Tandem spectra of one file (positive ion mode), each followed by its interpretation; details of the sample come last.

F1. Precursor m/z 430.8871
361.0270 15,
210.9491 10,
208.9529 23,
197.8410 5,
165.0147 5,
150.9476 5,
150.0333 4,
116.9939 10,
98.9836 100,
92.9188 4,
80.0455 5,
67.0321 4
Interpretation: Reads as inorganic or metal-containing ion. Confidence 0.80. Retention time: 0.4 min.

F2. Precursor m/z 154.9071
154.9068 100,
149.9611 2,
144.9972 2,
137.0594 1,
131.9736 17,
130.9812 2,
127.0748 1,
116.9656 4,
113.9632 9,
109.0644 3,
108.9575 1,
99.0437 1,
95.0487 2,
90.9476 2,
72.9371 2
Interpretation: Reads as inorganic or metal-containing ion. Confidence 0.80. Retention time: 1.0 min.

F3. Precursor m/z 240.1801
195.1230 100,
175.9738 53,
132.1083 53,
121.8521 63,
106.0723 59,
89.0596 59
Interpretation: The ion is C10H26NO5+. A better scan would help confirm this. Retention time: 1.1 min.

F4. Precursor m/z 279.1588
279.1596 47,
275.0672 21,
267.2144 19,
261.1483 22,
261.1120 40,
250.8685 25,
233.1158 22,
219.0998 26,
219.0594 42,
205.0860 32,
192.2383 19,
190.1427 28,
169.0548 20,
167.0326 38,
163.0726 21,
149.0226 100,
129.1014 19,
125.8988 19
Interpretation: Neutral losses: H2O to 261.1483, C2H6O to 233.1158. Retention time: 0.3 min.

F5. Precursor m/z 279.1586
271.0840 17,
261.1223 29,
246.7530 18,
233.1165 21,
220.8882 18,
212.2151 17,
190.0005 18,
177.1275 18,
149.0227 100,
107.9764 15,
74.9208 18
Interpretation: The ion is C16H23O4+. Retention time: 1.0 min.

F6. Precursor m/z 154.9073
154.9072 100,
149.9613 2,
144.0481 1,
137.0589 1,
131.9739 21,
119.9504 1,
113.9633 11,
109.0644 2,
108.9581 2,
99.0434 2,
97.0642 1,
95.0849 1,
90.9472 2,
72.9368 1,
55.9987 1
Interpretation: Reads as inorganic or metal-containing ion. Confidence 0.80. Retention time: 1.1 min.

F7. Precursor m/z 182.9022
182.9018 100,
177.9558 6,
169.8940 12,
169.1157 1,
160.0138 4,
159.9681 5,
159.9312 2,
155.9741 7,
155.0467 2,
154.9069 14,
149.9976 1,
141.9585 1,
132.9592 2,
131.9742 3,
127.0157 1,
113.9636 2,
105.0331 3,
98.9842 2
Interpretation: Reads as inorganic or metal-containing ion. Confidence 0.80. Retention time: 0.7 min.

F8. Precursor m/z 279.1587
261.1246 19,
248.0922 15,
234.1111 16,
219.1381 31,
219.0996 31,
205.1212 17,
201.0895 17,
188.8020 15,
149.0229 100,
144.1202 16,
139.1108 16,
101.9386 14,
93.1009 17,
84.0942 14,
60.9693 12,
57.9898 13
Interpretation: Ion C16H23O4+, likely [M+H]+ of C16H22O4; structure open. Retention time: 1.0 min.

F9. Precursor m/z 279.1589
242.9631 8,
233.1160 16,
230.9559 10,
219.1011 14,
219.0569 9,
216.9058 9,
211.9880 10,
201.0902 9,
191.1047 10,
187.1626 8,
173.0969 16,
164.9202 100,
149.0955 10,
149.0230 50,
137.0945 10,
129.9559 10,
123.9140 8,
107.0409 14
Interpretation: Ion C16H23O4+, likely [M+H]+ of C16H22O4; structure open. Retention time: 0.8 min.

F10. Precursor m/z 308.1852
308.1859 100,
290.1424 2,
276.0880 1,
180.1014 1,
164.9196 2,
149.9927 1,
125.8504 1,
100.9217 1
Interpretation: Tentative composition C17H26NO4+. A better scan would help confirm this. Retention time: 0.7 min.

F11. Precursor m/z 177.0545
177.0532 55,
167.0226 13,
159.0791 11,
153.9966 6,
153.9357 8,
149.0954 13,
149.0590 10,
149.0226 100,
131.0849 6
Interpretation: [M+H-H2O]+ of C10H10O4; a weak lead is Monoethyl phthalate, CCOC(=O)c1ccccc1C(=O)O or something close to it. Confidence 0.64. Retention time: 1.0 min.
Annotated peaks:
  177.0532 = C10H9O3+ (precursor)
  149.0590 = C9H9O2+ loss of CO
  149.0226 = C8H5O3+ loss of C2H4
Structure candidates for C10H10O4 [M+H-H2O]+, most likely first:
  Monoethyl phthalate, CCOC(=O)c1ccccc1C(=O)O, p=40%
  something else, p=60%

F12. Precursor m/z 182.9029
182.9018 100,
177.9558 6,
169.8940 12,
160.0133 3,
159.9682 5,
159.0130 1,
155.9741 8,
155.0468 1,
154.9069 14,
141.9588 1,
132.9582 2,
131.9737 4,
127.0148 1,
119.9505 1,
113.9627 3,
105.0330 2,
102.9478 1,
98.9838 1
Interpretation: Reads as inorganic or metal-containing ion. Confidence 0.80. Retention time: 0.8 min.

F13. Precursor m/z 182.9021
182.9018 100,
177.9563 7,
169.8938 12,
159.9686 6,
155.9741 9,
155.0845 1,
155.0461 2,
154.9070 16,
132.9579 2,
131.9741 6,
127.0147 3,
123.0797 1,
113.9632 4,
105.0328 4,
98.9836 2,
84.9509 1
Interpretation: Reads as inorganic or metal-containing ion. Confidence 0.80. Retention time: 1.0 min.

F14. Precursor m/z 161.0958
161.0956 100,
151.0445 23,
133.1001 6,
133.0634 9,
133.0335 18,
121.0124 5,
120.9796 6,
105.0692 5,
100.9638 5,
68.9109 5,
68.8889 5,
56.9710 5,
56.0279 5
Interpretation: The ion is C11H13O+. A better scan would help confirm this. Retention time: 0.5 min.

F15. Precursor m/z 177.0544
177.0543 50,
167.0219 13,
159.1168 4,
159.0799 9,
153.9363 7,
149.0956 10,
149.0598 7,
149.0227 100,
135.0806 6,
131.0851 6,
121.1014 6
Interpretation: [M+H-H2O]+ of C10H10O4; a weak lead is Monoethyl phthalate, CCOC(=O)c1ccccc1C(=O)O or something close to it. Confidence 0.65. Retention time: 1.2 min.
Annotated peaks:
  177.0543 = C10H9O3+ (precursor)
  149.0598 = C9H9O2+ loss of CO
  149.0227 = C8H5O3+ loss of C2H4
Structure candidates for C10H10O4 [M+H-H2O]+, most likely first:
  Monoethyl phthalate, CCOC(=O)c1ccccc1C(=O)O, p=41%
  something else, p=59%

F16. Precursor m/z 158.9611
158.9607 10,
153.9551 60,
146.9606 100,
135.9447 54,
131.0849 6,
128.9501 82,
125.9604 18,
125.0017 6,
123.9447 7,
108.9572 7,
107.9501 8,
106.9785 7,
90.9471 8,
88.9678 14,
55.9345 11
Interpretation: Reads as inorganic or metal-containing ion. Confidence 0.80. Retention time: 0.9 min.

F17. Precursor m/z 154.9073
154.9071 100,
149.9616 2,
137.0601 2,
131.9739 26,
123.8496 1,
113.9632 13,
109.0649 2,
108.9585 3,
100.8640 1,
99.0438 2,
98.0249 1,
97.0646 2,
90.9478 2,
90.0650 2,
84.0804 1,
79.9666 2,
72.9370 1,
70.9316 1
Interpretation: Reads as inorganic or metal-containing ion. Confidence 0.80. Retention time: 1.2 min.

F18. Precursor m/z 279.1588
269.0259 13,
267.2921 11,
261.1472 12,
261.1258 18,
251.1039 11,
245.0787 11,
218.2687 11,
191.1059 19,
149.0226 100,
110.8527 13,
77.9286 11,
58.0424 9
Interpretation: Ion C16H23O4+, likely [M+H]+ of C16H22O4; structure open. Likely class: Benzene and substituted derivatives. Confidence 0.72. Retention time: 1.2 min.
Annotated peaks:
  261.1472 = C16H21O3+ loss of H2O
  191.1059 = C12H15O2+ loss of C4H8O2
  149.0226 = C8H5O3+

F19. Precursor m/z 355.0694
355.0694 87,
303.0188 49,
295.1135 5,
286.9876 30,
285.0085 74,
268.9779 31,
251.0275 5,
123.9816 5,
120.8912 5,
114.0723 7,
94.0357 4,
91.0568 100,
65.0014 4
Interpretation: Reads as siloxane background ion. A better scan would help confirm this. Confidence 0.93. Retention time: 0.4 min.

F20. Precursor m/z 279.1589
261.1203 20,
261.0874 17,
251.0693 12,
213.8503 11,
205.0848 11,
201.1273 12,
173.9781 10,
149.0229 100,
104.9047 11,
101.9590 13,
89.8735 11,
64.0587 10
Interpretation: [M+H]+ of C16H22O4; a weak lead is Dibutyl phthalate, CCCCOC(=O)c1ccccc1C(=O)OCCCC or something close to it. Likely class: Benzene and substituted derivatives. Confidence 0.67. Retention time: 1.2 min.
Annotated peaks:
  205.0848 = C12H13O3+ loss of C4H10O
  201.1273 = C14H17O+ loss of C2H6O3
  149.0229 = C8H5O3+
Structure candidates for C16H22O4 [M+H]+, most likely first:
  Dibutyl phthalate, CCCCOC(=O)c1ccccc1C(=O)OCCCC, p=44%
  Butyl isobutyl phthalate, CCCCOC(=O)c1ccccc1C(=O)OCC(C)C, p=8%
  Diisobutyl phthalate, CC(C)COC(=O)c1ccccc1C(=O)OCC(C)C, p=4%
  something else, p=44%

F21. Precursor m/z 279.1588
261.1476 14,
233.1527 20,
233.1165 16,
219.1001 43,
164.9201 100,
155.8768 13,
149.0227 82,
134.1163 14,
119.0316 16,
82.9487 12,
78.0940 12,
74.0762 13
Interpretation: The ion is C16H23O4+. Retention time: 0.8 min.

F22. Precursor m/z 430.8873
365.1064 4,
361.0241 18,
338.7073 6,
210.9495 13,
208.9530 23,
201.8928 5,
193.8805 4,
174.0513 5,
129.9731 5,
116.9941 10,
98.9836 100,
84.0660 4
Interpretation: Reads as inorganic or metal-containing ion. Confidence 0.80. Retention time: 0.5 min.

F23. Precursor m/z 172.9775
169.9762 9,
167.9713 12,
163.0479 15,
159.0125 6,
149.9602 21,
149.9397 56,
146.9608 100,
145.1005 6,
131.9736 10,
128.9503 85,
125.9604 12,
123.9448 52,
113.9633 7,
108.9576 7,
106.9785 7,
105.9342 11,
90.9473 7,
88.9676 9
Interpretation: Reads as inorganic or metal-containing ion. Confidence 0.80. Retention time: 0.8 min.

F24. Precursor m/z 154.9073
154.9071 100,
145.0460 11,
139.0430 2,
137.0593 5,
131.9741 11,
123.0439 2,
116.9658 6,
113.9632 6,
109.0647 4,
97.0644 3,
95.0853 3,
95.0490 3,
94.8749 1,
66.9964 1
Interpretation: Reads as inorganic or metal-containing ion. A better scan would help confirm this. Confidence 0.78. Retention time: 0.7 min.

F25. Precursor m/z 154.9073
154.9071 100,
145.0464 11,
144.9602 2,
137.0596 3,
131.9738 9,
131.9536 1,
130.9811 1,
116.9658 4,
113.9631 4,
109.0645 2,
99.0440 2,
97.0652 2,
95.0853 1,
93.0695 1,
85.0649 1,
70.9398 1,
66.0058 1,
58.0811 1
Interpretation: Reads as inorganic or metal-containing ion. A better scan would help confirm this. Confidence 0.78. Retention time: 0.8 min.

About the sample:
Source given for the study: environmental samples
Instrument: Q Exactive
Setting: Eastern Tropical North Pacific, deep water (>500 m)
Material: deep seawater dissolved organic matter
Project: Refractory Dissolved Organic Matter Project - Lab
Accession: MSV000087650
